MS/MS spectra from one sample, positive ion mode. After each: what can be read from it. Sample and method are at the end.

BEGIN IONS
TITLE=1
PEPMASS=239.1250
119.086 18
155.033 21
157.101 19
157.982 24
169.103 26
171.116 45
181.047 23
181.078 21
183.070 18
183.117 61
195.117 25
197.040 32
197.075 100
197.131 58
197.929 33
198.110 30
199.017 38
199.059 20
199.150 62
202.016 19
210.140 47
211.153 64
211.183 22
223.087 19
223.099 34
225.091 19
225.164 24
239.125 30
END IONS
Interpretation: No confident match or formula. tR 4.3 min.

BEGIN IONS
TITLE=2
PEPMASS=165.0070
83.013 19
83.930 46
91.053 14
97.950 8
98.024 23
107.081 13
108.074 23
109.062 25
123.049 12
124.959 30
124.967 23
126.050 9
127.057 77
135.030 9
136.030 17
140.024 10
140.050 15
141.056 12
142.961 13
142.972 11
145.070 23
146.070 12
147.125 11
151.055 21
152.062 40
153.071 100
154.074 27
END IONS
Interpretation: Fragments with one fitting formula: 98.024 C4H4NO2+, 83.013 C4H3O2+. tR 4.3 min.

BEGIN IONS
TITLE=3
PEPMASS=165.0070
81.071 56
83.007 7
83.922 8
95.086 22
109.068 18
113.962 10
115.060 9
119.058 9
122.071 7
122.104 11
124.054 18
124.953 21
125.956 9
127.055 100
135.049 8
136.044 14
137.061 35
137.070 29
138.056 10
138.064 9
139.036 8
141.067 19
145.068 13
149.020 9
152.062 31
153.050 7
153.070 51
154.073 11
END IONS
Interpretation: Unknown. tR 4.3 min.

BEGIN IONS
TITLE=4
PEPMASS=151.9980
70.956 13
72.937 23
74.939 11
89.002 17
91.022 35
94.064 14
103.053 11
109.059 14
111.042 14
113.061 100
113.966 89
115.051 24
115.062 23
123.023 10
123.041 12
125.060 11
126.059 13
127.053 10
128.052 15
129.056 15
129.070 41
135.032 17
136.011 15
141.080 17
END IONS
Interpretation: Unknown. tR 4.3 min.

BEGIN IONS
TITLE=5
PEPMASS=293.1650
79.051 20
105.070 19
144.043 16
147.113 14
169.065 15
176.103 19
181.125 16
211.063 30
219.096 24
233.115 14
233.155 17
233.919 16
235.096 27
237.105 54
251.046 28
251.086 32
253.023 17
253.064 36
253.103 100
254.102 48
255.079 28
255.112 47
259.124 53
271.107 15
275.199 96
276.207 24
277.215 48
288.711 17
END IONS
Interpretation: Fragments with one fitting formula: 147.113 C6H15N2O2+, 105.070 C8H9+. tR 4.3 min.

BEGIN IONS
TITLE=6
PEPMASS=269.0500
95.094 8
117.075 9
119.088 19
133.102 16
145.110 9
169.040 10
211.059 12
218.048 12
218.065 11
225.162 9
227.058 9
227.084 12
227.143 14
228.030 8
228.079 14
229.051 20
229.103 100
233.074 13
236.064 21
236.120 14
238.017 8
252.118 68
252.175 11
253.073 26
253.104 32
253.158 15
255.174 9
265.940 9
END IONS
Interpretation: Losses from the precursor: HCl to 233.074. Fragments with one fitting formula: 133.102 C10H13+. tR 4.3 min.

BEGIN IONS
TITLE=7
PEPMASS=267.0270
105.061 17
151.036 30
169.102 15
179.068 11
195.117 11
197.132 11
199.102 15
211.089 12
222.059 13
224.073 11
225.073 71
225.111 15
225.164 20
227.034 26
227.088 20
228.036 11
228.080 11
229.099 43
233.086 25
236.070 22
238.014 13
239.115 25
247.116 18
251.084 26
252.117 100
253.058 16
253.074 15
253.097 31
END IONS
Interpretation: Unassigned. tR 4.3 min.

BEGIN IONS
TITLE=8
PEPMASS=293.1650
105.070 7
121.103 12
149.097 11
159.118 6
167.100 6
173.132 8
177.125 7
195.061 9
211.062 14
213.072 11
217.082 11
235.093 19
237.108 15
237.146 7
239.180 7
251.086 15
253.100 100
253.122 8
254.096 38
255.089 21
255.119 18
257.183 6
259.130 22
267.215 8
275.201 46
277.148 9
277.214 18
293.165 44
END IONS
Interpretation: Fragments with one fitting formula: 173.132 C13H17+, 105.070 C8H9+. tR 4.3 min.

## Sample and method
Organism or sample type: Lecanicillium psalliotae
MS platform: Xevo TQ MS
This injection: strain: H35; medium: white rice
Title: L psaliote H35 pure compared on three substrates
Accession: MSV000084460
